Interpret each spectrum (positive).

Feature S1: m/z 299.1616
81.0704 8 C6H9+
83.0861 34 C6H11+
93.0704 9 C7H9+
95.0494 7 C6H7O+
95.0859 9 C7H11+
97.0653 7 C6H9O+
98.9845 18 H4O4P+
99.0445 44 C5H7O2+
101.0965 53 C6H13O+
107.0495 36 C7H7O+
107.0869 7
109.0650 9 C7H9O+
109.1015 7 C8H13+
111.0807 9 C7H11O+
121.0652 10 C8H9O+
123.0443 8 C7H7O2+
123.0806 7 C8H11O+
125.0964 8 C8H13O+
137.0962 7 C9H13O+
139.0757 9 C8H11O2+
143.0105 18 C2H8O5P+
199.0730 100 C6H16O5P+
200.0765 9
211.0750 7
213.0913 6
241.0856 8
254.2118 8
299.1600 30 precursor
Tentatively Bis(2-butoxyethyl) hydrogen phosphate, CCCCOCCOP(=O)(O)OCCOCCCC (C12H27O6P, [M+H]+). Observed at 3.3 min.
Ranked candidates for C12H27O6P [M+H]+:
Bis(2-butoxyethyl) hydrogen phosphate, CCCCOCCOP(=O)(O)OCCOCCCC: 59%
other: 41%

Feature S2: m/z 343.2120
75.0447 4
81.0340 4 C5H5O+
81.0705 5 C6H9+
83.0497 4 C5H7O+
85.0289 5 C4H5O2+
93.0702 4 C7H9+
95.0496 5 C6H7O+
95.0860 5 C7H11+
99.0445 8 C5H7O2+
105.0339 7 C7H5O+
107.0494 10 C7H7O+
107.0859 7 C8H11+
109.0652 6 C7H9O+
109.1014 4
123.0809 5 C8H11O+
125.0963 6 C8H13O+
127.0755 4
131.0492 7 C9H7O+
137.0599 5 C8H9O2+
140.0468 7
153.0912 4
155.0702 7 C8H11O3+
163.0752 10 C10H11O2+
181.0495 100 C9H9O4+
182.0528 13
199.0628 4
291.1999 5
299.0958 4
Ion formula probably C18H31O6+. Another ion of the same compound would help confirm this. Observed at 3.3 min.

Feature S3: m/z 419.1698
107.0495 8 C7H7O+
145.0647 5 C10H9O+
159.0805 6 C11H11O+
161.0596 4 C10H9O2+
167.0702 50 C9H11O3+
168.0736 7
173.0596 13 C11H9O2+
181.0495 6 C9H9O4+
187.0754 6 C12H11O2+
205.0858 19 C12H13O3+
217.0858 20 C13H13O3+
218.0895 5
247.0964 13 C14H15O4+
263.1060 4
269.0813 6 C16H13O4+
291.1012 6 C19H15O3+
315.0859 60 C17H15O6+
316.0893 13
323.1268 6 C20H19O4+ (C2H8O4 lost)
330.1094 100 C18H18O6+•
331.1133 28
343.1171 9 C19H19O6+ (C3H8O2 lost)
351.1223 9 C21H19O5+ (CH8O3 lost)
352.1278 4
369.1319 4 C21H21O6+ (CH6O2 lost)
383.1487 15 C22H23O6+ (2 H2O lost)
384.1526 5
401.1591 5 C22H25O7+ (H2O lost)
[M+H]+ of C22H26O8; probably syringaresinol, COc1cc(C2OCC3C(c4cc(OC)c(O)c(OC)c4)OCC23)cc(OC)c1O or a near isomer. Observed at 3.3 min.
Ranked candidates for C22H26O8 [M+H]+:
syringaresinol, COc1cc(C2OCC3C(c4cc(OC)c(O)c(OC)c4)OCC23)cc(OC)c1O: 33%
other: 67%

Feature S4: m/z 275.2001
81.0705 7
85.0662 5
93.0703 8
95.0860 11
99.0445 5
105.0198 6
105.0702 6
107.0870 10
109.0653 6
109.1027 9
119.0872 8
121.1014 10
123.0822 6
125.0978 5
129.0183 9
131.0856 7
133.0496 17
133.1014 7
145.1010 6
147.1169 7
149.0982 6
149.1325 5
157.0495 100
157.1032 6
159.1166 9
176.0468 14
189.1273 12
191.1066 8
Ion formula C18H27O2+; adduct and structure open. A better scan would help confirm this. Much of the strong signal is not assigned to this ion. Observed at 3.5 min.

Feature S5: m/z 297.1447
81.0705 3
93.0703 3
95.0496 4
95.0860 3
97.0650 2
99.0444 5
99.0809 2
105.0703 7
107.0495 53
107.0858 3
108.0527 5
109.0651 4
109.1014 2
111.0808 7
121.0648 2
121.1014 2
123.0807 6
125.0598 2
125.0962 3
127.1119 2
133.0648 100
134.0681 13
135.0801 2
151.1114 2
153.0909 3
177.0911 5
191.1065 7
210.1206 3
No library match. Tentative formulas, best first: C14H21N2O5+ (100% of fragment height); C12H26O6P+ (87% of fragment height). If right, neutral C14H20N2O5, [M+H]+. Under C14H21N2O5+: fragments: 191.1065 C12H15O2+, 177.0911 C11H13O2+, 133.0648 C9H9O+, 123.0807 C8H11O+, 111.0808 C7H11O+, 107.0495 C7H7O+, 105.0703 C8H9+, 99.0444 C5H7O2+. Observed at 3.4 min.

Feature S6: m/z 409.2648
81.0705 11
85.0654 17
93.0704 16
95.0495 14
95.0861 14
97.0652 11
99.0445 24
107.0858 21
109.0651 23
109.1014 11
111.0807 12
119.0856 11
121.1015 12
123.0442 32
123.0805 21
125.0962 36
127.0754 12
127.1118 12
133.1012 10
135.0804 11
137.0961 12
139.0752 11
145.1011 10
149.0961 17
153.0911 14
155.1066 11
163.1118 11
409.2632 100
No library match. No confident formula. Fragments with one fitting formula: 163.1118 C11H15O+, 155.1066 C9H15O2+, 149.0961 C10H13O+, 145.1011 C11H13+, 137.0961 C9H13O+, 135.0804 C9H11O+, 127.1118 C8H15O+, 127.0754 C7H11O2+, 125.0962 C8H13O+, 123.0805 C8H11O+, 123.0442 C7H7O2+, 121.1015 C9H13+, 119.0856 C9H11+, 111.0807 C7H11O+, 109.1014 C8H13+, 109.0651 C7H9O+, 107.0858 C8H11+, 99.0445 C5H7O2+, 97.0652 C6H9O+, 95.0861 C7H11+, 95.0495 C6H7O+, 93.0704 C7H9+, 85.0654 C5H9O+, 81.0705 C6H9+. Observed at 3.5 min.

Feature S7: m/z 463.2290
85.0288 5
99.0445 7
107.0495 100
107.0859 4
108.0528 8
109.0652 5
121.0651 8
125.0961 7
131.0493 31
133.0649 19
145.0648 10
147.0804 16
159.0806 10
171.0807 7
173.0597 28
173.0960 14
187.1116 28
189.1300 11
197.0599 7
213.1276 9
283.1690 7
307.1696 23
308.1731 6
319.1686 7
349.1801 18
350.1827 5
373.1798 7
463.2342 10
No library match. Tentative formulas, best first: C21H39N2O5S2+ (96% of fragment height). Fragments with one fitting formula: 125.0961 C8H13O+, 121.0651 C8H9O+, 109.0652 C7H9O+, 107.0495 C7H7O+, 99.0445 C5H7O2+. Observed at 3.3 min.

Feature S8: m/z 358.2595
81.0704 17 C6H9+
85.0655 13 C5H9O+
93.0703 13 C7H9+
95.0496 21 C6H7O+
95.0859 20 C7H11+
99.0444 28 C5H7O2+
107.0870 21
109.0651 22 C7H9O+
109.1015 15 C8H13+
111.0806 19 C7H11O+
121.1028 14
123.0821 18
125.0599 15 C7H9O2+
125.0978 24
127.0754 14 C7H11O2+
127.1134 21
135.0805 14 C9H11O+
137.0596 27 C8H9O2+
153.0909 26 C9H13O2+
155.1067 21 C9H15O2+
163.1138 14
177.0544 18 C10H9O3+
209.1170 100
256.2271 17 C15H30NO2+
277.1795 17 C17H25O3+ (C2H11NO2 lost)
295.1900 83 C17H27O4+ (C2H9NO lost)
296.1934 18
358.2616 19 precursor
Ion formula probably C19H36NO5+. A better scan would help confirm this. Observed at 3.5 min.

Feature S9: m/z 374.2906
85.0653 11 C5H9O+
93.0704 12 C7H9+
95.0497 15 C6H7O+
95.0860 11 C7H11+
99.0445 16 C5H7O2+
105.0703 15 C8H9+
107.0859 27 C8H11+
109.1015 14 C8H13+
119.0858 12 C9H11+
123.0806 16 C8H11O+
125.0962 26 C8H13O+
127.1119 27 C8H15O+
133.1012 15
153.0910 11 C9H13O2+
155.1067 32 C9H15O2+
165.1276 11 C11H17O+
169.1222 17 C10H17O2+
175.1482 25 C13H19+
189.1273 20 C13H17O+
193.1588 57 C13H21O+
211.1691 92 C13H23O2+
212.1727 17
275.2004 30 C18H27O2+ (C2H13NO3 lost)
293.2108 78 C18H29O3+ (C2H11NO2 lost)
294.2141 17
311.2213 100 C18H31O4+ (C2H9NO lost)
312.2251 23
374.2909 20 precursor
Ion formula probably C20H40NO5+. This spectrum alone may not be enough to confirm it. Observed at 3.4 min.

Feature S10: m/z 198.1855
81.0704 4 C6H9+
85.0291 3
86.0606 26 C4H8NO+
93.0704 4 C7H9+
95.0496 13 C6H7O+
95.0860 8 C7H11+
97.0652 3 C6H9O+
98.0605 4 C5H8NO+
99.0445 3
100.0761 6 C5H10NO+ (C7H14 lost)
107.0494 4
107.0859 3 C8H11+ (C4H13NO lost)
109.1014 2 C8H13+ (C4H11NO lost)
111.0806 3 C7H11O+ (C5H13N lost)
121.1014 3 C9H13+ (C3H11NO lost)
123.0443 6
123.0808 3
128.9508 3
135.0806 3
135.1171 3 C10H15+ (C2H9NO lost)
139.0753 4
140.0468 32
146.9617 2
153.0907 3
155.0702 7
181.0861 5
181.1228 3
198.1851 100 precursor
Ion formula C12H24NO+; adduct and structure open. Another ion of the same compound would help confirm this. Observed at 3.4 min.

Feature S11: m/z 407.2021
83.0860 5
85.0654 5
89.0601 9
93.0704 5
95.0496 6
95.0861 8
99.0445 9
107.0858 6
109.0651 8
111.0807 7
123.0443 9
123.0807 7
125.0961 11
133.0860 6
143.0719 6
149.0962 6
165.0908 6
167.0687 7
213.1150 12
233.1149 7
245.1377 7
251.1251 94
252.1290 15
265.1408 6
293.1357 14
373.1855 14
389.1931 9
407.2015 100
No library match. No confident formula. Fragments with one fitting formula: 149.0962 C10H13O+, 125.0961 C8H13O+, 123.0807 C8H11O+, 123.0443 C7H7O2+, 111.0807 C7H11O+, 109.0651 C7H9O+, 107.0858 C8H11+, 99.0445 C5H7O2+, 95.0861 C7H11+, 95.0496 C6H7O+, 93.0704 C7H9+, 89.0601 C4H9O2+, 85.0654 C5H9O+, 83.0860 C6H11+. Observed at 3.3 min.

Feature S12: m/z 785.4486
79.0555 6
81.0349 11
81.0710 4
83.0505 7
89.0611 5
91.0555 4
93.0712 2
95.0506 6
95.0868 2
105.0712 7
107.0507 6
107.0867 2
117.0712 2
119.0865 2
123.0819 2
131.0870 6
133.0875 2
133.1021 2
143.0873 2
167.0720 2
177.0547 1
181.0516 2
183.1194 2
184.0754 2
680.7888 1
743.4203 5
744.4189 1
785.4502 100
Ion formula probably C35H70NaO17+. Another ion of the same compound would help confirm this. Observed at 3.3 min.

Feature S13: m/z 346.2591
85.0652 10 C5H9O+
93.0704 12 C7H9+
99.0444 20 C5H7O2+
99.0806 11 C6H11O+
107.0857 17 C8H11+
109.1014 15 C8H13+
123.0806 23 C8H11O+
125.0962 100 C8H13O+
126.0995 11
127.0754 11 C7H11O2+
127.1118 35 C8H15O+
133.1011 10
141.0910 11 C8H13O2+
149.0959 10 C10H13O+
151.1115 15 C10H15O+
155.1066 43 C9H15O2+
165.1273 17 C11H17O+
169.1223 14 C10H17O2+
181.1221 14 C11H17O2+
189.1272 21 C13H17O+
193.1587 19
211.1690 24 C13H23O2+
257.1897 11 C18H25O+ (H11NO4 lost)
275.2003 37 C18H27O2+ (H9NO3 lost)
293.2106 59 C18H29O3+ (2 H2O + NH3 lost)
294.2144 15
311.2212 92 C18H31O4+ (H2O + NH3 lost)
312.2245 23
C18H36NO5+; most likely C18H32O5 as [M+NH4]+. No structure assigned. Observed at 3.5 min.

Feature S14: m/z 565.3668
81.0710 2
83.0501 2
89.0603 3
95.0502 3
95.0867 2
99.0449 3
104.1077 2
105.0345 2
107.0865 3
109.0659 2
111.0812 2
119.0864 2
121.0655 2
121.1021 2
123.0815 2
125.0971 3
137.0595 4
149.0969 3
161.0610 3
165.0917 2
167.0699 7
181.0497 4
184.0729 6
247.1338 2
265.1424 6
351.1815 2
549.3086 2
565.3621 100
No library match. No confident formula. Fragments with one fitting formula: 165.0917 C10H13O2+, 121.0655 C8H9O+, 111.0812 C7H11O+, 104.1077 C5H14NO+, 89.0603 C4H9O2+. Observed at 3.5 min.

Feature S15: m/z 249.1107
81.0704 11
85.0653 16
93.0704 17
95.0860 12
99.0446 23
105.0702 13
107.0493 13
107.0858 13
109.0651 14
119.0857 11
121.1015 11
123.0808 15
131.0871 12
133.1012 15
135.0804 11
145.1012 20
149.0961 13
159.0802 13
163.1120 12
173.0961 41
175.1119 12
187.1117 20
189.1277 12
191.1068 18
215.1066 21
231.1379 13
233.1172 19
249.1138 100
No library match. No confident formula. Fragments with one fitting formula: 163.1120 C11H15O+, 149.0961 C10H13O+, 145.1012 C11H13+, 135.0804 C9H11O+, 123.0808 C8H11O+, 121.1015 C9H13+, 119.0857 C9H11+, 109.0651 C7H9O+, 107.0858 C8H11+, 107.0493 C7H7O+, 105.0702 C8H9+, 99.0446 C5H7O2+, 95.0860 C7H11+, 93.0704 C7H9+, 85.0653 C5H9O+, 81.0704 C6H9+. Observed at 3.4 min.

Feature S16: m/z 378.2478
81.0340 15 C5H5O+
83.0498 22 C5H7O+
85.0654 12 C5H9O+
93.0704 17 C7H9+
95.0497 16 C6H7O+
95.0859 18 C7H11+
99.0445 22 C5H7O2+
101.0600 25 C5H9O2+
107.0495 100 C7H7O+
107.0859 23 C8H11+
109.0651 18 C7H9O+
119.0858 14 C9H11+
121.0650 18 C8H9O+
123.0808 13 C8H11O+
125.0961 21 C8H13O+
127.0755 12 C7H11O2+
133.0650 23 C9H9O+
133.1011 14
135.0805 15 C9H11O+
145.0650 15 C10H9O+
147.0804 24 C10H11O+
149.0961 13 C10H13O+
157.0651 14 C11H9O+
173.0597 35 C11H9O2+
187.1116 31 C13H15O+
203.0701 33 C12H11O3+
349.1797 27
361.1858 41
C18H36NO7+; most likely C18H32O7 as [M+NH4]+. No structure assigned. A better scan would help confirm this. Observed at 3.3 min.

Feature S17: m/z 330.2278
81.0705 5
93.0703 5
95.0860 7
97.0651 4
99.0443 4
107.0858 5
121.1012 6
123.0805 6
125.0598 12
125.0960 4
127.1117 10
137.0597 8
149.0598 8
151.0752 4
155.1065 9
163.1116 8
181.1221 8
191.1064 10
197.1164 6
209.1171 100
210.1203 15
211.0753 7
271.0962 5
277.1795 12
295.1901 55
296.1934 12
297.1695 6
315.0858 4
C17H32NO5+; most likely C17H28O5 as [M+NH4]+. No structure assigned. Much of the strong signal is not assigned to this ion. Observed at 3.5 min.

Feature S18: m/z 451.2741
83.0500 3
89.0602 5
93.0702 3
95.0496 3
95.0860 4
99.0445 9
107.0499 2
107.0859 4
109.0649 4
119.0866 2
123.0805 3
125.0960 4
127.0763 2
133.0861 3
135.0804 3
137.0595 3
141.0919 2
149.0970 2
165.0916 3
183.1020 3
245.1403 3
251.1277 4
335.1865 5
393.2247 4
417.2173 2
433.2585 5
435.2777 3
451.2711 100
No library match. No confident formula. Fragments with one fitting formula: 165.0916 C10H13O2+, 135.0804 C9H11O+, 125.0960 C8H13O+, 123.0805 C8H11O+, 109.0649 C7H9O+, 107.0859 C8H11+, 107.0499 C7H7O+, 99.0445 C5H7O2+, 95.0860 C7H11+, 95.0496 C6H7O+, 93.0702 C7H9+, 89.0602 C4H9O2+. Observed at 3.3 min.

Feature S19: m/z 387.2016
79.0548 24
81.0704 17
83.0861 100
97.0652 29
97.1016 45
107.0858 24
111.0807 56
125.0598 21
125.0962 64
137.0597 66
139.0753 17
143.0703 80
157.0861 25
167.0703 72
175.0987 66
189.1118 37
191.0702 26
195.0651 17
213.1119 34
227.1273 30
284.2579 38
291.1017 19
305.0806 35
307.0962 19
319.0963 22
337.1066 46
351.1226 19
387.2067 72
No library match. Tentative formulas, best first: C19H31O8+ (76% of fragment height). Under C19H31O8+: fragments: 227.1273 C12H19O4+, 213.1119 C11H17O4+, 195.0651 C10H11O4+, 191.0702 C11H11O3+, 189.1118 C9H17O4+, 167.0703 C9H11O3+, 157.0861 C8H13O3+, 143.0703 C7H11O3+, 139.0753 C8H11O2+, 137.0597 C8H9O2+, 125.0962 C8H13O+, 125.0598 C7H9O2+, 111.0807 C7H11O+, 107.0858 C8H11+, 97.1016 C7H13+, 97.0652 C6H9O+, 83.0861 C6H11+, 81.0704 C6H9+, 79.0548 C6H7+. Observed at 3.6 min.

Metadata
Source given for the study: environmental samples
Instrument: Q-Exactive
Preparation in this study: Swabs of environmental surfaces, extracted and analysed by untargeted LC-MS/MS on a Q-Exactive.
Material: environmental swab
Setting: human habitat
Title: MS Human Habitat Group 2
Tags: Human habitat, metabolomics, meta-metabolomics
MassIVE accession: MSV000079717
